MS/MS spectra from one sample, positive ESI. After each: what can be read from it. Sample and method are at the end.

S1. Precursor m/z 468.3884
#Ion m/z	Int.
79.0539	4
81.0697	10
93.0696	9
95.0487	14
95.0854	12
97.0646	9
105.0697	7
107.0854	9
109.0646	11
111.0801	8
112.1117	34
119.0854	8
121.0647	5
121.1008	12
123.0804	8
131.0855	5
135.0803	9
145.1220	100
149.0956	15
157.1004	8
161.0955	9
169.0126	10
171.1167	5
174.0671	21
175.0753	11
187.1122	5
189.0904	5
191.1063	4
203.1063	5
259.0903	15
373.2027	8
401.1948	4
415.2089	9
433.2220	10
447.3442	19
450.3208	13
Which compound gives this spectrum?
Fragments with one fitting formula: 149.0956 C10H13O+, 145.1220 C8H17O2+, 121.1008 C9H13+, 112.1117 C7H14N+, 109.0646 C7H9O+, 95.0854 C7H11+, 95.0487 C6H7O+, 81.0697 C6H9+. RT 8.2 min.

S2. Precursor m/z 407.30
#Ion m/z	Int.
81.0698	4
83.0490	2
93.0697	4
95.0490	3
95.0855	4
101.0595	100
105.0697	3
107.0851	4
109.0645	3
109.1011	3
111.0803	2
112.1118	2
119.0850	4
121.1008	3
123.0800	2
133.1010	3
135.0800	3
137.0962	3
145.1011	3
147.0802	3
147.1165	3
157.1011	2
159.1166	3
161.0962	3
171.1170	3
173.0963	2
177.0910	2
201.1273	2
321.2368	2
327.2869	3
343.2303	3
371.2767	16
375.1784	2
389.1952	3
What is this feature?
Fragments with one fitting formula: 101.0595 C5H9O2+. RT 8.7 min.

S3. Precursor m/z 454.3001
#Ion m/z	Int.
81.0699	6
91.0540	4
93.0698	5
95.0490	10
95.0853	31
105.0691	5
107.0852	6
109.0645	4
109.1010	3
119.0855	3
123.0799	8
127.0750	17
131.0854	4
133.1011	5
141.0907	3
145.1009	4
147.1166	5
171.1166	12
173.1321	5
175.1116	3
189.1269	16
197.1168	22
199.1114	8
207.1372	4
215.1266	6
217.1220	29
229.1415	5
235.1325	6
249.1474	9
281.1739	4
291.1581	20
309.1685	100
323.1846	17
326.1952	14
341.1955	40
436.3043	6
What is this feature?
Fragments with one fitting formula: 171.1166 C13H15+, 147.1166 C11H15+, 127.0750 C7H11O2+, 123.0799 C8H11O+, 107.0852 C8H11+, 95.0853 C7H11+, 95.0490 C6H7O+, 81.0699 C6H9+. RT 9.0 min.

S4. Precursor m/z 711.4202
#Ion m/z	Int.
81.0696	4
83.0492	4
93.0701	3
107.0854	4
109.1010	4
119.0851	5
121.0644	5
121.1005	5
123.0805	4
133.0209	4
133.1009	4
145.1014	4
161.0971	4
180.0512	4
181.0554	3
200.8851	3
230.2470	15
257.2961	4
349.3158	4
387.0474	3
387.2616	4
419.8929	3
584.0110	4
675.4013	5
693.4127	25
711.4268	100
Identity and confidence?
Fragments with one fitting formula: 123.0805 C8H11O+, 121.1005 C9H13+, 121.0644 C8H9O+, 119.0851 C9H11+, 109.1010 C8H13+, 107.0854 C8H11+, 83.0492 C5H7O+, 81.0696 C6H9+. RT 9.5 min.

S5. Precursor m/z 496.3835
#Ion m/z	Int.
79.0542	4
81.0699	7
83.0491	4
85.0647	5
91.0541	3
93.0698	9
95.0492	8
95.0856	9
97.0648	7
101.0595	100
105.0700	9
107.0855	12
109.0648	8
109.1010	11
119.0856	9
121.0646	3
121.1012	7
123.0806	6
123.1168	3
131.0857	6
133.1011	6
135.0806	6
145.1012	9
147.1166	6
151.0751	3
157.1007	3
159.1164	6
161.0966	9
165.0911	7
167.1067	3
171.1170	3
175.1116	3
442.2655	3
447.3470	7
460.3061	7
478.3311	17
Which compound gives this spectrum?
Fragments with one fitting formula: 119.0856 C9H11+, 109.1010 C8H13+, 109.0648 C7H9O+, 107.0855 C8H11+, 105.0700 C8H9+, 101.0595 C5H9O2+, 95.0856 C7H11+, 93.0698 C7H9+. RT 9.6 min.

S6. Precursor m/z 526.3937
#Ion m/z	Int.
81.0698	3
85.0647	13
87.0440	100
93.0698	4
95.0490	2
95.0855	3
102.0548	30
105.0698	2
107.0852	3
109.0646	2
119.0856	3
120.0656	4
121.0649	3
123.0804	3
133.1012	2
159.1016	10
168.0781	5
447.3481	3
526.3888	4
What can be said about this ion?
Fragments with one fitting formula: 159.1016 C8H15O3+, 102.0548 C4H8NO2+, 87.0440 C4H7O2+, 85.0647 C5H9O+. RT 9.6 min.

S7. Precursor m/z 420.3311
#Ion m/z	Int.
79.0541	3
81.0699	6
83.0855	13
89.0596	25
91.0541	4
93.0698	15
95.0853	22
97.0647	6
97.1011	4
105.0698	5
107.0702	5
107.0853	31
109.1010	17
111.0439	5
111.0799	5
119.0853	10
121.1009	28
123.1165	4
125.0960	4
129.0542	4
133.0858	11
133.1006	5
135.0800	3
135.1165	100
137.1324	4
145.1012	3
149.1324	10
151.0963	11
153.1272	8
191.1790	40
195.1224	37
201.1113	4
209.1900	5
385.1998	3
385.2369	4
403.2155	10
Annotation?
Fragments with one fitting formula: 135.1165 C10H15+, 121.1009 C9H13+, 109.1010 C8H13+, 107.0853 C8H11+, 95.0853 C7H11+, 93.0698 C7H9+, 89.0596 C4H9O2+, 83.0855 C6H11+. RT 9.7 min.

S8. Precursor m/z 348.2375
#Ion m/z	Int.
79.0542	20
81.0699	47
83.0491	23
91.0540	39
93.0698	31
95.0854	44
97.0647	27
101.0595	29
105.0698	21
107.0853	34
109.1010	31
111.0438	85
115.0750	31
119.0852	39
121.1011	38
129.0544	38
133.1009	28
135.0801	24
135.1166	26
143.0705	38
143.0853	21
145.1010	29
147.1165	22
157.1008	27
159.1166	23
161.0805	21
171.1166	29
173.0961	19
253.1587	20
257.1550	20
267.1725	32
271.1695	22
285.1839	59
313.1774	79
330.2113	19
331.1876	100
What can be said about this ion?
Fragments with one fitting formula: 143.0705 C7H11O3+, 129.0544 C6H9O3+, 121.1011 C9H13+, 119.0852 C9H11+, 111.0438 C6H7O2+, 95.0854 C7H11+, 91.0540 C7H7+, 81.0699 C6H9+. RT 9.7 min.

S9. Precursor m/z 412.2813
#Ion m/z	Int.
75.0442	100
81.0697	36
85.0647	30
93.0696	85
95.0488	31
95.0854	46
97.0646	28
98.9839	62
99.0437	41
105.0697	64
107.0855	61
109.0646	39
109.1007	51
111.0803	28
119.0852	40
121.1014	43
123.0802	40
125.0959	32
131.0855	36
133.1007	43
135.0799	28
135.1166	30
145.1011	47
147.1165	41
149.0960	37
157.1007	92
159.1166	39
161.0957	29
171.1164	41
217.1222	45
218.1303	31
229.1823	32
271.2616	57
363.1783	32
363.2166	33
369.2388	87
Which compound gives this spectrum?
Fragments with one fitting formula: 157.1007 C12H13+, 121.1014 C9H13+, 109.1007 C8H13+, 107.0855 C8H11+, 105.0697 C8H9+, 95.0854 C7H11+, 93.0696 C7H9+, 75.0442 C3H7O2+. RT 9.8 min.

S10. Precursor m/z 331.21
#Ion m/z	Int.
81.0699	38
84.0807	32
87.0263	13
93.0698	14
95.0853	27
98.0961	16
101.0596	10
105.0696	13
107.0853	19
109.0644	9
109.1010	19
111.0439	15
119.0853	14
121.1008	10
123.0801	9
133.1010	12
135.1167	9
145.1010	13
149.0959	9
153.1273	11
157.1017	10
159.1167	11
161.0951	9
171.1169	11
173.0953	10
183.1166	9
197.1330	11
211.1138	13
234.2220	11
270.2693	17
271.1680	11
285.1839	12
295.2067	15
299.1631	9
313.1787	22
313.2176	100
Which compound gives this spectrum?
Fragments with one fitting formula: 119.0853 C9H11+, 111.0439 C6H7O2+, 109.1010 C8H13+, 107.0853 C8H11+, 98.0961 C6H12N+, 95.0853 C7H11+, 84.0807 C5H10N+, 81.0699 C6H9+. RT 9.8 min.

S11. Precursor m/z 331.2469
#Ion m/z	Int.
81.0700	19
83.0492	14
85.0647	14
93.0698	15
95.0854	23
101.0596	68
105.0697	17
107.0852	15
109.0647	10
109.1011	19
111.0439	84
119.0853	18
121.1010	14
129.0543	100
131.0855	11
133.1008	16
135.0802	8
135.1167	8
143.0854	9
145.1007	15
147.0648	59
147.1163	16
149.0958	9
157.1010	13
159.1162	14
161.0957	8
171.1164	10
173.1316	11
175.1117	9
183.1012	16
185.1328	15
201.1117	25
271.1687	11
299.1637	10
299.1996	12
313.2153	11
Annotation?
Fragments with one fitting formula: 129.0543 C6H9O3+, 119.0853 C9H11+, 111.0439 C6H7O2+, 109.1011 C8H13+, 105.0697 C8H9+, 101.0596 C5H9O2+, 95.0854 C7H11+, 81.0700 C6H9+. RT 10.4 min.

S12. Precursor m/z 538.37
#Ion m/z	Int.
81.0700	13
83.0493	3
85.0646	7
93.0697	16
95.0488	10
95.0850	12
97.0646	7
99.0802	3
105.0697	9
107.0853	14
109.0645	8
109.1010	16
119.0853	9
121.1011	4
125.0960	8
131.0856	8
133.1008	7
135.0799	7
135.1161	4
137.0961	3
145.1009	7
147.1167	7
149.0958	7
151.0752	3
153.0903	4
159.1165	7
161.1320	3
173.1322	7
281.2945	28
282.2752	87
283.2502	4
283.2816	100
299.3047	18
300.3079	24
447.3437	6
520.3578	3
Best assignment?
Fragments with one fitting formula: 119.0853 C9H11+, 109.1010 C8H13+, 107.0853 C8H11+, 105.0697 C8H9+, 95.0850 C7H11+, 95.0488 C6H7O+, 93.0697 C7H9+, 81.0700 C6H9+. RT 10.8 min.

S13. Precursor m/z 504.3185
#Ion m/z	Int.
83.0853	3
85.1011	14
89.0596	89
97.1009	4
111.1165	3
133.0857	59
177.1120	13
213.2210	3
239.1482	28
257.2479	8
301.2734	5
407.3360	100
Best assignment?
Fragments with one fitting formula: 89.0596 C4H9O2+, 85.1011 C6H13+. RT 11.3 min.

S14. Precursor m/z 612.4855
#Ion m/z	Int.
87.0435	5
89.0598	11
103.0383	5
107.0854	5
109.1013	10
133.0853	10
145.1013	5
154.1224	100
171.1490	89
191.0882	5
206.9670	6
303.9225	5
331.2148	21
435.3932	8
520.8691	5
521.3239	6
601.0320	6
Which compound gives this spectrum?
Fragments with one fitting formula: 171.1490 C9H19N2O+, 154.1224 C9H16NO+, 109.1013 C8H13+, 107.0854 C8H11+, 89.0598 C4H9O2+, 87.0435 C4H7O2+. RT 11.4 min.
